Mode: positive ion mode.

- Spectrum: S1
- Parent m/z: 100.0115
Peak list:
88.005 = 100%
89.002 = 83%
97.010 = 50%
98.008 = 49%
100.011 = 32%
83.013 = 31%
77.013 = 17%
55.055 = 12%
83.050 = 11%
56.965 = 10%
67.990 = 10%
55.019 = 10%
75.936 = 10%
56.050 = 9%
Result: No confident match or formula. Observed at 117 s.

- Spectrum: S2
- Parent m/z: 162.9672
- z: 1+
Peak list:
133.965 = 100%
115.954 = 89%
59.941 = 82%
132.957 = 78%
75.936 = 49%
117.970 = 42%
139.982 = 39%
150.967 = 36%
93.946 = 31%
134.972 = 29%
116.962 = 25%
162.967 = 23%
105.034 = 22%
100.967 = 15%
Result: Reads as inorganic or metal-containing ion. Observed at 117 s.

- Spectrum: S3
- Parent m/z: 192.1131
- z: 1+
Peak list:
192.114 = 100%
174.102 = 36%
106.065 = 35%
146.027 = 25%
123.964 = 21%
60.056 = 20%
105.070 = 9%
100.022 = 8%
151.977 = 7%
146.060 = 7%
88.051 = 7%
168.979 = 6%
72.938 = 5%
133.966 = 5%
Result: Losses from the precursor: H2O to 174.102. Fragment formulas: 174.102 C10H12N3+, 106.065 C7H8N+, 105.070 C8H9+. Best ion formula, uncertain: C10H14N3O+. Observed at 118 s.

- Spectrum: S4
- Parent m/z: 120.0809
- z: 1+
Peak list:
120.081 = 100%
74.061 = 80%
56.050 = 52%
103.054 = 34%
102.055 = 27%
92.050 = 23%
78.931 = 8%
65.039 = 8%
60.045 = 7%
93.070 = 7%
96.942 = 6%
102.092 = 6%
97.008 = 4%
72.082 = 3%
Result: Losses from the precursor: NH3 to 103.054, C2H4 to 92.050. Fragments: 103.054 C8H7+, 93.070 C7H9+, 92.050 C6H6N+, 65.039 C5H5+, 56.050 C3H6N+. Composition C8H10N+; not identified further. Observed at 119 s.

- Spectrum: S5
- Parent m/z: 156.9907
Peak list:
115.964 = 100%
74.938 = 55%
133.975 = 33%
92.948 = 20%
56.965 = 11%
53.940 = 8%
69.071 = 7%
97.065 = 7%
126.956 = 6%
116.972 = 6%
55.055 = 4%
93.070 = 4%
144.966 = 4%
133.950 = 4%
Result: Reads as inorganic or metal-containing ion. Observed at 119 s.

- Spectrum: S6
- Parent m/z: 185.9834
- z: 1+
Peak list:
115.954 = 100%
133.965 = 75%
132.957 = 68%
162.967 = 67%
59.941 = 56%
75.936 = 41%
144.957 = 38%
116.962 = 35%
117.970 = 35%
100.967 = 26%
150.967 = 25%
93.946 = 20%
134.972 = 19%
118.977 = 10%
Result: Reads as inorganic or metal-containing ion. Observed at 119 s.

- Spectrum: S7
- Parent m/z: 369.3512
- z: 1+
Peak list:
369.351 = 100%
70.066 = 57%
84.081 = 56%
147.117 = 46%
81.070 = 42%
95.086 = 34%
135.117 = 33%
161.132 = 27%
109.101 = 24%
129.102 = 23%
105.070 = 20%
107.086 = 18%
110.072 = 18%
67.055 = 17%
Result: Low-mass fragments fit 147.117 C11H15+, 84.081 C5H10N+, 70.066 C4H8N+. Observed at 121 s.

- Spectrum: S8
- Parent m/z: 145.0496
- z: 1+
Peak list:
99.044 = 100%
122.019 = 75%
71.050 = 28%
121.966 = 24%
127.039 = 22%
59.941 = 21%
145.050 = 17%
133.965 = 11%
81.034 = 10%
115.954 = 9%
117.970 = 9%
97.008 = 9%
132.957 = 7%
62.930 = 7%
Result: Losses from the precursor: H2O to 127.039, CH2O2 to 99.044, C2H2O3 to 71.050. Composition C6H9O4+; not identified further. A better scan would help confirm this. Observed at 122 s.

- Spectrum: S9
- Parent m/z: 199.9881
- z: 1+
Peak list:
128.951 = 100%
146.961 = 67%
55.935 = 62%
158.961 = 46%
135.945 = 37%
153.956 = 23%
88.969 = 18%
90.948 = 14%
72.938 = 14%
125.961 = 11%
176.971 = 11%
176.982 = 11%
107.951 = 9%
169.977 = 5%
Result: Reads as inorganic or metal-containing ion. Observed at 124 s.

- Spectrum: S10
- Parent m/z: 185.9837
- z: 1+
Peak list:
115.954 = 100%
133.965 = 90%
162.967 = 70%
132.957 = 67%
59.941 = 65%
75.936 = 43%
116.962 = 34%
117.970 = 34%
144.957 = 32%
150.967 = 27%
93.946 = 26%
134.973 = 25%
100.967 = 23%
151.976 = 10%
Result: Reads as inorganic or metal-containing ion. Observed at 130 s.

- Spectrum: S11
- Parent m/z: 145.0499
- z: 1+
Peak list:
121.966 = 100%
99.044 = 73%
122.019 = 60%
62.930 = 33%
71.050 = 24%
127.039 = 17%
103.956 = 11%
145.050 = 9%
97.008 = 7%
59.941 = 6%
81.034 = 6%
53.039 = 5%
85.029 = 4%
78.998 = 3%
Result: Losses from the precursor: H2O to 127.039, CH2O2 to 99.044, C2H2O3 to 71.050. Composition C6H9O4+; not identified further. Some main peaks are unassigned, so the spectrum may be mixed. Observed at 133 s.

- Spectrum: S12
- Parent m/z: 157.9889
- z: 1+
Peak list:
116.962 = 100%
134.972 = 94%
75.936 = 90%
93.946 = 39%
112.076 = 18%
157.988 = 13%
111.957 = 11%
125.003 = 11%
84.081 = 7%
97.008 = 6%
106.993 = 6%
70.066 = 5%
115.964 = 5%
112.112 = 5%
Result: Not annotated. Observed at 133 s.

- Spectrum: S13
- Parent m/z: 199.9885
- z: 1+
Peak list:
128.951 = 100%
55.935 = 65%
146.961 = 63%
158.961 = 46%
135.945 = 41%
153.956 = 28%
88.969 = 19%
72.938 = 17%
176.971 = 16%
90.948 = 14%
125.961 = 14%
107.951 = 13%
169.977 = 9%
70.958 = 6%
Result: Reads as inorganic or metal-containing ion. Observed at 134 s.

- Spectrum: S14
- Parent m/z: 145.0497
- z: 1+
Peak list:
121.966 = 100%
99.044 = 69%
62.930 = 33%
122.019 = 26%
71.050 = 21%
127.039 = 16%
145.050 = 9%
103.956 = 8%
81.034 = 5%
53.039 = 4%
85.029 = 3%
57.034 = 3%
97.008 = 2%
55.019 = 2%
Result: Losses from the precursor: H2O to 127.039, CH2O2 to 99.044, C2H2O3 to 71.050. Peaks explained: 99.044 C5H7O2+, 71.050 C4H7O+. Composition C6H9O4+; not identified further. Some main peaks are unassigned, so the spectrum may be mixed. Observed at 143 s.

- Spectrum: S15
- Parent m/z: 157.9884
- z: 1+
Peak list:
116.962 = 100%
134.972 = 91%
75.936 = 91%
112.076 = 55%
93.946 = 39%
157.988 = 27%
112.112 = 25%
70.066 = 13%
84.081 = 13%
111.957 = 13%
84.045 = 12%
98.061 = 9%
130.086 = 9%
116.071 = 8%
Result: Unknown. Observed at 153 s.

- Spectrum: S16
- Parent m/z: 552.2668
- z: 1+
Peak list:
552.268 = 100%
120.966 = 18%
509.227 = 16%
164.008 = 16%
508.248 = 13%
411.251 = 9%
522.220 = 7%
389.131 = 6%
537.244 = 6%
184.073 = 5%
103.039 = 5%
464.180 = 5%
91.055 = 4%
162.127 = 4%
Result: Losses from the precursor: C2H8NO4P to 411.251. Composition C26H44NNaO8P+; not identified further. Likely class: Glycerophospholipids. This ion alone may not settle the call. Observed at 174 s.

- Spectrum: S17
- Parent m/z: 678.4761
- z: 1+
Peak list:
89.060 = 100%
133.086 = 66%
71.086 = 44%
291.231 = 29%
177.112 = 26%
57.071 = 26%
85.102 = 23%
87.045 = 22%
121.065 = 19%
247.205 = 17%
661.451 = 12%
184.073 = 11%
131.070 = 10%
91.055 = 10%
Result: [M+NH4]+ of C35H64O11; a weak lead is CCCCCCCCCc1ccc(OCCOCCOCCOCCOCCOCCOCCOCCOCCOCCO)cc1 or something close to it. Observed at 180 s.
Possible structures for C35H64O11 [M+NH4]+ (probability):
CCCCCCCCCc1ccc(OCCOCCOCCOCCOCCOCCOCCOCCOCCOCCO)cc1, p=0.17
CCCCCCC(C)(C)c1ccc(OCCOCCOCCOCCOCCOCCOCCOCCOCCOCCO)cc1, p=0.14
CC(C)CC(C)CC(C)c1ccc(OCCOCCOCCOCCOCCOCCOCCOCCOCCOCCO)cc1, p=0.06
not listed, p=0.63

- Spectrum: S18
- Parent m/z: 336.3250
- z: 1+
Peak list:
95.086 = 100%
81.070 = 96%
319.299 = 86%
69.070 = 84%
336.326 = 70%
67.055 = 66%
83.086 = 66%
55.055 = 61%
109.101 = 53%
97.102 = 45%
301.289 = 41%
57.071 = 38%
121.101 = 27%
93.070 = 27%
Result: Losses from the precursor: NH3 to 319.299, H2O + NH3 to 301.289. Fragments: 319.299 C22H39O+, 95.086 C7H11+, 83.086 C6H11+, 81.070 C6H9+, 69.070 C5H9+, 67.055 C5H7+. A weak lead: FA 22:2 amide, C22H41NO, [M+H]+. Observed at 187 s.

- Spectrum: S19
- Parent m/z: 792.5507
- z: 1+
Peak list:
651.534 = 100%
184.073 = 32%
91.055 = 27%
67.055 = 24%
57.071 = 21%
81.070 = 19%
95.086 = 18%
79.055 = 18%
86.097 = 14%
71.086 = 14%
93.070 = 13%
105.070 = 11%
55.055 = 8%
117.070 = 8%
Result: Losses from the precursor: C2H8NO4P to 651.534. Best ion formula, uncertain: C45H79NO8P+. Observed at 188 s.

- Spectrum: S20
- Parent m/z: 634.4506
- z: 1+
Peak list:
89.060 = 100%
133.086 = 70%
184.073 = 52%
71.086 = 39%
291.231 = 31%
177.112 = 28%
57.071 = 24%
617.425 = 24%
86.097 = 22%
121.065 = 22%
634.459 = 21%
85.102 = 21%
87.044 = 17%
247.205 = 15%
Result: Losses from the precursor: NH3 to 617.425. Low-mass fragments fit 89.060 C4H9O2+, 71.086 C5H11+, 57.071 C4H9+. Observed at 192 s.

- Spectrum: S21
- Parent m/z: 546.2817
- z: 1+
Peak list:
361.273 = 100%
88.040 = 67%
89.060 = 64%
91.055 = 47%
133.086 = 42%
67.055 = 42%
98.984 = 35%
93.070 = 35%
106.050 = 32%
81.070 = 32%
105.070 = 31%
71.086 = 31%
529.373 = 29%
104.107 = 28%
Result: Peaks explained: 361.273 C23H37O3+, 133.086 C6H13O3+, 91.055 C7H7+, 89.060 C4H9O2+, 88.040 C3H6NO2+, 67.055 C5H7+. A weak lead: LPS 20:4, C26H44NO9P, [M+H]+. Observed at 192 s.

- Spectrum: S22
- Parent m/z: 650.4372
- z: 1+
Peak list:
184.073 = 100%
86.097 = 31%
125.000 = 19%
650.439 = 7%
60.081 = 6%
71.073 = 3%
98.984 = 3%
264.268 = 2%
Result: Likely the lipid PC 25:1;O (C33H65NO9P, [M]+). Observed at 195 s.

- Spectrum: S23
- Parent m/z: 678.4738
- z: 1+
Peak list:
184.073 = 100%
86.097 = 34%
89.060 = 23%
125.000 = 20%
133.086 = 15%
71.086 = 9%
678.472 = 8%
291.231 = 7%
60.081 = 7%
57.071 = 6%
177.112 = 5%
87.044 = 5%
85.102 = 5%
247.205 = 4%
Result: Low-mass fragments fit 89.060 C4H9O2+, 86.097 C5H12N+, 71.086 C5H11+. Observed at 198 s.

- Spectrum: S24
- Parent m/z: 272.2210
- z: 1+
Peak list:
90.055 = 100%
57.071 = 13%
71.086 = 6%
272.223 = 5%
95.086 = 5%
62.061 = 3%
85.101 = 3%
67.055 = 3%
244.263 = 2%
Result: C15H30NO3+; most likely C15H29NO3 as [M+H]+. No structure assigned. Observed at 200 s.
Possible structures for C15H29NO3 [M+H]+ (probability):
2-(dodecanoylamino)propanoic acid, CCCCCCCCCCCC(=O)NC(C)C(=O)O, p=0.30
N-Dodecanoyl-N-methylglycine, CCCCCCCCCCCC(=O)N(C)CC(=O)O, p=0.13
not listed, p=0.57

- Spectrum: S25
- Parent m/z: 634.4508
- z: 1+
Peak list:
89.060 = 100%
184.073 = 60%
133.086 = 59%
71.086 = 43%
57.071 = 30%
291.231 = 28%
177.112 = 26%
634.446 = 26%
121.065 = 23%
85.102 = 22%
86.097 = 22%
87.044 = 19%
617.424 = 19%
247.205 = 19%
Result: Low-mass fragments fit 89.060 C4H9O2+, 71.086 C5H11+, 57.071 C4H9+. Observed at 203 s.

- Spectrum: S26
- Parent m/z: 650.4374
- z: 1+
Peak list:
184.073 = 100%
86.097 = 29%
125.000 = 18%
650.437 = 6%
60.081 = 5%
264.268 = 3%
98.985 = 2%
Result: Likely the lipid PC 25:1;O (C33H65NO9P, [M]+). Observed at 206 s.

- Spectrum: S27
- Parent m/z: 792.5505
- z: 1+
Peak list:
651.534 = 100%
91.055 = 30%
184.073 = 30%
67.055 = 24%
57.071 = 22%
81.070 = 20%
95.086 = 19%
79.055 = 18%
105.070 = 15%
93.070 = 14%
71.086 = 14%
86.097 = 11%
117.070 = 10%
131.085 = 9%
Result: Losses from the precursor: C2H8NO4P to 651.534. Best ion formula, uncertain: C45H79NO8P+. Observed at 210 s.

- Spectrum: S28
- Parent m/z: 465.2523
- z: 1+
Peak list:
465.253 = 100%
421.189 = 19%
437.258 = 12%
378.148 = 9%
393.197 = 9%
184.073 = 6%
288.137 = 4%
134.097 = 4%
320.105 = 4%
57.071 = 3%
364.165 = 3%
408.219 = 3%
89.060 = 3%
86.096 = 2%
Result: Losses from the precursor: CO to 437.258. Low-mass fragments fit 134.097 C9H12N+, 89.060 C4H9O2+, 57.071 C4H9+. Observed at 210 s.

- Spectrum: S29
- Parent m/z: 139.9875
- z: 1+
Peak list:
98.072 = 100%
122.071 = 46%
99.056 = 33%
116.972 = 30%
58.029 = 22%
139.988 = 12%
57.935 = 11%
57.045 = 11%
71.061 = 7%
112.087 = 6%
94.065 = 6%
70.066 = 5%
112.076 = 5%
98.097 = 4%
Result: No confident match or formula. Observed at 211 s.

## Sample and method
Sample origin: Golden Syrian hamster
MS platform: Q Exactive Plus
Sample: material: spleen; health: uninfected; method: C8 column, positive mode, Q Exactive Plus; treatment: antibiotics
Study: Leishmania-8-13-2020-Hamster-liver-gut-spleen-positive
